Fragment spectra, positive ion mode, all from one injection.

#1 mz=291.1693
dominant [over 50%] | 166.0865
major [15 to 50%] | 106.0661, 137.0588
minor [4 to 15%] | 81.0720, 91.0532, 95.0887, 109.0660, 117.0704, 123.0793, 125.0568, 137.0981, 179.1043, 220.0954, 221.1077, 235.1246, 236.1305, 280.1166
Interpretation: Ion formula probably C16H23N2O3+. RT = 5.1 min.
Fragment ions: 221.1077 C15H13N2+ (CH10O3 lost) | 220.0954 C12H14NO3+ (C4H9N lost) | 166.0865 C9H12NO2+ | 137.0588 C8H9O2+ | 117.0704 C9H9+ | 91.0532 C7H7+

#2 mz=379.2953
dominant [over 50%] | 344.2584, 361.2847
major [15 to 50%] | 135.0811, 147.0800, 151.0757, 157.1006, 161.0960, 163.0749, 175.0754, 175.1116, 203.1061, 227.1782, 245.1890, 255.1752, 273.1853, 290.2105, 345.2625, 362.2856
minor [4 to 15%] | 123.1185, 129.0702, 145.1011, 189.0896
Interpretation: Likely formula C22H38N2O3 ([M+H]+, ion C22H39N2O3+). RT = 4.8 min.
Fragment ions: 361.2847 C22H37N2O2+ (H2O lost) | 344.2584 C22H34NO2+ (H2O + NH3 lost) | 290.2105 C18H28NO2+ (C4H11NO lost) | 245.1890 C17H25O+ | 203.1061 C13H15O2+ | 175.1116 C12H15O+ | 175.0754 C11H11O2+ | 163.0749 C10H11O2+ | 161.0960 C11H13O+ | 157.1006 C12H13+ | 151.0757 C9H11O2+ | 147.0800 C10H11O+ | 145.1011 C11H13+ | 135.0811 C9H11O+ | 129.0702 C10H9+

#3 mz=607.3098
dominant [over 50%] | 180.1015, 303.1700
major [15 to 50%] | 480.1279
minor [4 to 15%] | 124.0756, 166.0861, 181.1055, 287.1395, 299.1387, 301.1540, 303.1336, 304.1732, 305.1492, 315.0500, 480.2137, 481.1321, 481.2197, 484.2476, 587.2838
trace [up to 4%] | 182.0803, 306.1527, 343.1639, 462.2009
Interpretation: Ion formula probably C33H43N4O7+. RT = 4.7 min.
Fragment ions: 484.2476 C31H34NO4+ | 480.2137 C26H30N3O6+ | 305.1492 C16H21N2O4+ | 303.1700 C17H23N2O3+ | 303.1336 C16H19N2O4+ | 301.1540 C17H21N2O3+ | 299.1387 C17H19N2O3+ | 287.1395 C16H19N2O3+ | 180.1015 C10H14NO2+ | 166.0861 C9H12NO2+ | 124.0756 C7H10NO+

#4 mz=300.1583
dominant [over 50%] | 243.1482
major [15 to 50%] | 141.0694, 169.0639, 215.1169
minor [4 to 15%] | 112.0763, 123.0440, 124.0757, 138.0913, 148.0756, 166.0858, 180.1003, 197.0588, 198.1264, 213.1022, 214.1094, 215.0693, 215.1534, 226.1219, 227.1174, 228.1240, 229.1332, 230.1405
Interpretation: Ion formula probably C18H22NO3+. Some main peaks are unassigned, so the spectrum may be mixed. RT = 4.8 min

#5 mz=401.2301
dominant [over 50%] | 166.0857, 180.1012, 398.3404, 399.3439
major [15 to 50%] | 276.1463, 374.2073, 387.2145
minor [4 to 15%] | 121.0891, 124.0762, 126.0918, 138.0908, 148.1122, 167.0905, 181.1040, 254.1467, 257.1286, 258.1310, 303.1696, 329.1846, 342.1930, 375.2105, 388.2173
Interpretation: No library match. No formula scored well. Low-mass fragments fit 148.1122 C10H14N+, 124.0762 C7H10NO+. RT = 4.8 min

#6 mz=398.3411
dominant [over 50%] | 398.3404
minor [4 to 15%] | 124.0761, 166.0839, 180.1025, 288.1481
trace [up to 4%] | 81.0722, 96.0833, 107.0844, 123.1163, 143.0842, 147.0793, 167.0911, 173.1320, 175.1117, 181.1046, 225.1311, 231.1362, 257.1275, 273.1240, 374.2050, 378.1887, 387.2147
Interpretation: Ion formula probably C27H44NO+. RT = 4.8 min

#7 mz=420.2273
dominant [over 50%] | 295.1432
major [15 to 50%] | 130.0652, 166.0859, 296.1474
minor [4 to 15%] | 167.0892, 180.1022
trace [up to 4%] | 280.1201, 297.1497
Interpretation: Ion formula probably C25H30N3O3+. RT = 5.1 min.
Fragment ions: 295.1432 C18H19N2O2+ | 180.1022 C10H14NO2+ | 166.0859 C9H12NO2+ | 130.0652 C9H8N+

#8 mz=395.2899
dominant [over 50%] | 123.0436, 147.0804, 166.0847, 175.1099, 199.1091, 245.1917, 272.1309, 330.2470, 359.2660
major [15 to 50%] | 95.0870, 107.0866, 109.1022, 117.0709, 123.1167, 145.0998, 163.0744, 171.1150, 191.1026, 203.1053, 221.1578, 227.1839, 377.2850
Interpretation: Composition C22H39N2O4+; not identified further. A better scan would help confirm this. RT = 4.7 min

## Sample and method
Organism or sample type: Homo sapiens
Acquired on: maXis
Study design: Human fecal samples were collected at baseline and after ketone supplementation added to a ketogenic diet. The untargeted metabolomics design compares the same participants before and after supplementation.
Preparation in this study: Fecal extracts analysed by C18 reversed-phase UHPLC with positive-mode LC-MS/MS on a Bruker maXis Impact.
Sample: treatment: baseline before ketone supplementation; method: C18 RP-UHPLC, positive mode, Bruker maXis Impact; material: feces; time: baseline
Study: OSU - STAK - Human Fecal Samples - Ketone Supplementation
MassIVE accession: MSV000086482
